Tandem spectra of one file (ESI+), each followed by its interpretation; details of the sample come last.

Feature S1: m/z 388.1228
{198.0745/100.0 C9H12NO4+ loss of C7H10O6, 124.0371/96.4 C6H6NO2+, 181.0701/44.4 C6H13O6+, 180.0628/30.4 C9H10NO3+, 106.0265/26.5, 113.0223/9.5 C5H5O3+, 138.0638/8.3, 97.0270/7.6 C5H5O2+, 199.0800/7.5, 125.0405/7.2, 85.0256/7.1, 208.0573/6.5 C10H10NO4+ loss of C6H12O6, 206.0800/6.2 C11H12NO3+ loss of C5H10O7, 86.0950/6.1 C5H12N+, 182.0743/5.9, 140.0664/5.1, 78.0323/4.3 C5H4N+, 111.0398/4.1, 131.0289/3.7, 210.0716/3.5, 261.0529/3.4, 110.0687/3.3, 252.0723/3.1, 240.0856/3.1}
Best ion formula, uncertain: C16H22NO10+. RT 0.7 min.

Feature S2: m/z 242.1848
{141.0997/100.0, 225.1580/86.4 C12H21N2O2+ loss of NH3, 113.1058/74.1 C6H13N2+ loss of C6H11NO2, 181.0711/65.5, 197.1634/58.1 C11H21N2O+ loss of CH3NO, 112.0748/42.2 C6H10NO+ loss of C6H14N2O, 152.1410/41.6 C10H18N+ loss of C2H6N2O2, 84.0793/31.5 C5H10N+ loss of C7H14N2O2, 86.0955/28.5 C5H12N+ loss of C7H12N2O2, 138.0639/22.8, 237.0296/21.4, 170.1025/18.1, 113.0310/17.9, 242.1861/13.8 precursor, 85.0385/13.0 C3H5N2O+ loss of C9H19NO, 175.1188/11.9, 180.1358/11.3 C11H18NO+ loss of CH6N2O, 163.0614/11.3, 226.1656/9.3, 112.0353/8.9, 152.0701/7.8, 153.1473/7.3, 114.0878/7.0, 122.0568/6.7, 70.0639/6.4 C4H8N+ loss of C8H16N2O2, 169.0926/6.0, 219.0185/5.9, 142.1032/5.7}
Best ion formula, uncertain: C12H24N3O2+. RT 0.7 min.
Candidates for C12H23N3O2 [M+H]+, with the chance of each: 3-(4-aminobutyl)-6-(2-methylpropyl)piperazine-2,5-dione, CC(C)CC1NC(=O)C(CCCCN)NC1=O 14% | 3-(4-aminobutyl)-6-[(2S)-butan-2-yl]piperazine-2,5-dione, CCC(C)C1NC(=O)C(CCCCN)NC1=O (in silico) 9% | none of these 77%

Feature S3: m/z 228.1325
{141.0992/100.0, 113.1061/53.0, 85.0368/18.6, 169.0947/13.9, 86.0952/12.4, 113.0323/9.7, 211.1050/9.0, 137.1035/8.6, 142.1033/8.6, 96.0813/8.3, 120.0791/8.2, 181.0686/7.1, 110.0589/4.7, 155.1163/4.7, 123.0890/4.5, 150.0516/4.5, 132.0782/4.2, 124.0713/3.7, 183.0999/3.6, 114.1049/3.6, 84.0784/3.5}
Best ion formula, uncertain: C10H18N3O3+. The call may need more than this one scan. Some main peaks are unassigned, so the spectrum may be mixed. RT 0.8 min.

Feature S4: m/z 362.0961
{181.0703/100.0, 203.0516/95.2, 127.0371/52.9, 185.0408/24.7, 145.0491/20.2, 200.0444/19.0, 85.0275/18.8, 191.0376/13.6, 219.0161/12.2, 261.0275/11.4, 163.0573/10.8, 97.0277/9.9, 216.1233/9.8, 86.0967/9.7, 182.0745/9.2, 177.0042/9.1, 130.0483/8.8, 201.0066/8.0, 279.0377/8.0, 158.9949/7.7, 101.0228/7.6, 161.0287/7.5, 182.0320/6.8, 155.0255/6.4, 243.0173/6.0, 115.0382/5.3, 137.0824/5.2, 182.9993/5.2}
Losses from the precursor: C6H10O5 to 200.0444. Small ions: 130.0483 C5H8NO3+, 115.0382 C5H7O3+, 101.0228 C4H5O3+, 86.0967 C5H12N+, 85.0275 C4H5O2+. RT 0.8 min.

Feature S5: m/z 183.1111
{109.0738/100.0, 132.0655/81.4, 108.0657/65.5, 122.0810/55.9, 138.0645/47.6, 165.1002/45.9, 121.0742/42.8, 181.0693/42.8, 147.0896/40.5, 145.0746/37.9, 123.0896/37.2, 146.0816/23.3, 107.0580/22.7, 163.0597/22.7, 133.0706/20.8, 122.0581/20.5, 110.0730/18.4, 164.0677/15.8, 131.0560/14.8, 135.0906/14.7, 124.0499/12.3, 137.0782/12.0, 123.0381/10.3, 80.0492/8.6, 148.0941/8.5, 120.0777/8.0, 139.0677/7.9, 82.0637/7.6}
Ion formula C9H15N2O2+; adduct and structure open. A better scan would help confirm this. Some main peaks are unassigned, so the spectrum may be mixed. RT 0.9 min.

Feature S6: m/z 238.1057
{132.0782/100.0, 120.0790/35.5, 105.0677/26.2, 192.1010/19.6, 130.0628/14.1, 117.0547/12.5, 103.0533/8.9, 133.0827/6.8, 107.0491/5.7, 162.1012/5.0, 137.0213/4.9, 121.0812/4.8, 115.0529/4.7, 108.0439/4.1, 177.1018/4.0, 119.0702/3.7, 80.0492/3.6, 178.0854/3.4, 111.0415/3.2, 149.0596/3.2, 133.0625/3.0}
Best ion formula, uncertain: C12H16NO4+. This ion alone may not settle the call. RT 1.0 min.

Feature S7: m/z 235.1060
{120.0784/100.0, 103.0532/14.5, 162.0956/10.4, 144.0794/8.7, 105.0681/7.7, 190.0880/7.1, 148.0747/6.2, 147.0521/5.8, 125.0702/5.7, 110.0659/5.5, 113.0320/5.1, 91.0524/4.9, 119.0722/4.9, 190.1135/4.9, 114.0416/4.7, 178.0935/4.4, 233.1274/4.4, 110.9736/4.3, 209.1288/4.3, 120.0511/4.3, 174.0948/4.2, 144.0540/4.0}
Ion formula C12H15N2O3+; adduct and structure open. A better scan would help confirm this. RT 1.1 min.

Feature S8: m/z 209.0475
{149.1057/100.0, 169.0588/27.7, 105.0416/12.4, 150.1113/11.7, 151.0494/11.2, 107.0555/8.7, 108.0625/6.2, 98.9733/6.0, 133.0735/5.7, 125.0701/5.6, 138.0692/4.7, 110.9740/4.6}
No confident match or formula. RT 1.2 min.

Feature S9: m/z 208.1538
{149.1051/100.0 C9H13N2+ loss of CH5N3, 138.0637/14.0, 107.0587/10.7 C6H7N2+ loss of C4H11N3, 108.0661/8.9, 124.0504/7.7, 150.1090/7.5, 134.0827/6.2, 133.0746/5.6 C8H9N2+ loss of C2H9N3, 125.0688/4.8, 151.0532/4.4, 180.0620/4.3, 98.9727/4.1, 110.0698/3.6, 137.0569/3.3, 141.0997/3.3, 119.0471/3.1}
Likely formula C10H17N5 ([M+H]+, ion C10H18N5+). RT 1.3 min.

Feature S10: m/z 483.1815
{351.1383/100.0 C14H19N6O5+ loss of C5H8O4, 218.1015/92.9, 352.1412/24.0, 236.1117/21.4, 219.1035/15.2, 216.0847/13.6, 136.0598/9.9, 147.0412/6.9, 170.0797/4.4 C8H12NO3+, 333.1315/3.4, 148.0596/3.2}
Likely formula C19H26N6O9 ([M+H]+, ion C19H27N6O9+). RT 1.4 min.
Candidates for C19H26N6O9 [M+H]+, with the chance of each: O=C(O)CC(NC(=O)CCCCNc1ncnc2c1ncn2C1OC(CO)C(O)C1O)C(=O)O (in silico) 13% | none of these 87%

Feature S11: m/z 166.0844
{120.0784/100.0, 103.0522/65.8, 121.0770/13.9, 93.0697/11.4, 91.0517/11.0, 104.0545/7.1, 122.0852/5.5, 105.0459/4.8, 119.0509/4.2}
Best ion formula, uncertain: C9H12NO2+. Possibly formed in the source. RT 1.5 min.

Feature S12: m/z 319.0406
{147.0423/100.0 C9H7O2+ coumaroyl acylium, 119.0471/19.9 C8H7O+ loss of C5H5NaO7, 169.0244/12.2 C9H6NaO2+ loss of C4H6O6, 148.0454/7.1, 91.0525/4.4 C7H7+ benzyl/tropylium, 151.0375/3.9, 188.0678/3.4, 175.1194/3.3}
Likely Coutaric acid, O=C(C=Cc1ccc(O)cc1)OC(C(=O)O)C(O)C(=O)O (C13H12O8, [M+Na]+). RT 1.5 min.
Candidates for C13H12O8 [M+Na]+, with the chance of each: Coutaric acid, O=C(C=Cc1ccc(O)cc1)OC(C(=O)O)C(O)C(=O)O 73% | O=C(C=Cc1ccc(O)cc1)OC(=O)C(O)C(O)C(=O)O 3% | none of these 24%

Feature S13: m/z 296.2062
{237.1581/100.0 C13H21N2O2+ loss of CH5N3, 120.0790/56.3 C8H10N+ loss of C6H16N4O2, 219.1479/51.2 C13H19N2O+ loss of CH7N3O, 296.2080/32.1 precursor, 175.1194/16.8, 238.1613/16.1, 147.0422/14.2 C9H7O2+ loss of C5H19N5, 162.1148/11.1 C10H14N2+•, 201.1355/10.5 C13H17N2+ loss of CH9N3O2, 261.1662/10.0, 262.1549/9.8, 166.0841/9.7 C9H12NO2+ loss of C5H14N4, 278.1486/9.3, 279.1660/8.3, 121.0837/7.7, 244.1381/7.7, 186.0874/7.6, 136.0779/6.9, 70.0644/6.3 C4H8N+, 197.1228/6.2, 119.0449/6.0, 147.0866/5.4 C4H11N4O2+ loss of C10H15N, 220.1525/5.4, 103.0539/5.4 C8H7+ loss of C6H19N5O2, 131.0445/5.4, 189.1389/5.2, 107.0451/5.2, 133.0756/5.1 C8H9N2+ loss of C6H17N3O2}
Best ion formula, uncertain: C14H26N5O2+. RT 1.8 min.

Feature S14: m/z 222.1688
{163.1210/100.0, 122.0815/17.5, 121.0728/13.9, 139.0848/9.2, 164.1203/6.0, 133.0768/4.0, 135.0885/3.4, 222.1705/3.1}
Candidate ion formulas, none certain: C11H20N5+ (score 0.11, explains 46%). Small ions: 163.1210 C10H15N2+. RT 2.2 min.

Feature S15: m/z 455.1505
{455.1499/100.0 precursor, 195.0848/11.7 C8H11N4O2+, 147.0769/4.6 C8H9N3+•, 163.0392/4.2, 139.0352/4.1, 299.0903/3.3 C18H11N4O+ loss of C8H12OS, 123.0409/3.0 C5H5N3O+•, 262.1068/2.8 C17H14N2O+•, 453.2375/2.7, 213.1558/2.7, 219.0147/2.7, 258.0785/2.5 C14H14N2OS+•}
[M+H]+ of C26H22N4O2S; best candidate, uncertain: O=S(=O)(N=C(N=C(Nc1ccccc1)Nc1ccccc1)c1ccccc1)c1ccccc1. RT 2.2 min.
Candidates for C26H22N4O2S [M+H]+, with the chance of each: O=S(=O)(N=C(N=C(Nc1ccccc1)Nc1ccccc1)c1ccccc1)c1ccccc1 54% | none of these 46%

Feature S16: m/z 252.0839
{91.0527/100.0 C7H7+ benzyl/tropylium, 134.0421/19.6, 88.0378/16.8 C3H6NO2+ loss of C9H8O3, 116.0327/11.4 C4H6NO3+ loss of C8H8O2, 92.0558/8.3, 74.0225/6.9 C2H4NO2+ loss of C10H10O3, 132.0792/6.0 C9H10N+ loss of C3H4O5, 136.0719/3.4, 147.0414/3.2, 195.0853/3.1}
Likely Phenylacetylaspartic acid, O=C(O)CC(NC(=O)Cc1ccccc1)C(=O)O (C12H13NO5, [M+H]+). RT 2.3 min.
Candidates for C12H13NO5 [M+H]+, with the chance of each: Phenylacetylaspartic acid, O=C(O)CC(NC(=O)Cc1ccccc1)C(=O)O 77% | none of these 23%

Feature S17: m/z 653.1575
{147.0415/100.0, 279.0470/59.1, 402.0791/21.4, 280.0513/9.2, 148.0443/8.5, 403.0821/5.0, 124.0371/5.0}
Best ion formula, uncertain: C34H30NaO12+. This ion alone may not settle the call. RT 2.4 min.

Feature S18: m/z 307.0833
{149.0939/100.0 C10H13O+ loss of C2H6O6S, 131.0828/87.5, 145.0994/57.9 C11H13+ loss of CH6O7S, 107.0836/38.7 C8H11+ loss of C4H8O7S, 191.1029/37.3, 163.1097/29.6 C11H15O+ loss of CH4O6S, 93.0681/20.3 C7H9+, 209.1179/16.9, 121.0614/16.4, 119.0823/15.0, 107.0491/14.6 C7H7O+, 167.1043/13.8 C10H15O2+ loss of C2H4O5S, 121.0993/13.2 C9H13+ loss of C3H6O7S, 79.0518/11.5, 127.0364/11.0, 105.0688/10.8 C8H9+, 213.0995/10.4, 128.0310/10.1, 153.0524/9.7 C8H9O3+ loss of C4H10O4S, 147.0425/9.6 C9H7O2+ loss of C3H12O5S, 91.0518/9.0, 99.0413/9.0, 147.0787/8.6 C10H11O+ loss of C2H8O6S, 149.0592/7.4 C9H9O2+ loss of C3H10O5S, 165.0870/7.0, 135.1120/6.9, 145.0630/6.9 C10H9O+ loss of C2H10O6S, 150.0938/6.9}
Likely formula C12H18O7S ([M+H]+, ion C12H19O7S+). RT 2.5 min.
Candidates for C12H18O7S [M+H]+, with the chance of each: Sulfo jasmonate, O=C(O)CC1CCC(=O)C1CC=CCCOS(=O)(=O)O 30% | CC(C=CCC1C(=O)CCC1CC(=O)O)OS(=O)(=O)O 13% | none of these 57%

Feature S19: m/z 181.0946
{135.0897/100.0 C8H11N2+ loss of CH2O2, 122.0828/18.1 C7H10N2+•, 136.0949/17.7, 109.0739/15.4 C6H9N2+ loss of C3H4O2, 107.0591/13.3 C6H7N2+ loss of C3H6O2, 121.0730/12.4, 108.0663/9.9, 149.1051/7.7, 147.0888/7.6, 163.0833/6.2, 181.0964/5.3 precursor, 161.1052/5.1, 122.0553/4.8, 145.0735/4.4, 146.0788/4.2, 125.0673/3.3, 163.0556/3.2, 166.0464/3.2, 93.0405/3.2}
Best ion formula, uncertain: C9H13N2O2+. Possibly formed in the source. RT 2.6 min.

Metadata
Source given for the study: food metagenome
Mass spectrometer: maXis
Material: MMs_Peanut_Chocolate_Candies
Method: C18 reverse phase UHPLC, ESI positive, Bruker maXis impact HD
Setting: solid material, frozen
Extract: ethanol-water (19:1)
Food category: food_source_complex
Project: GFOP - Food - Beverage - Data set 1
Keywords: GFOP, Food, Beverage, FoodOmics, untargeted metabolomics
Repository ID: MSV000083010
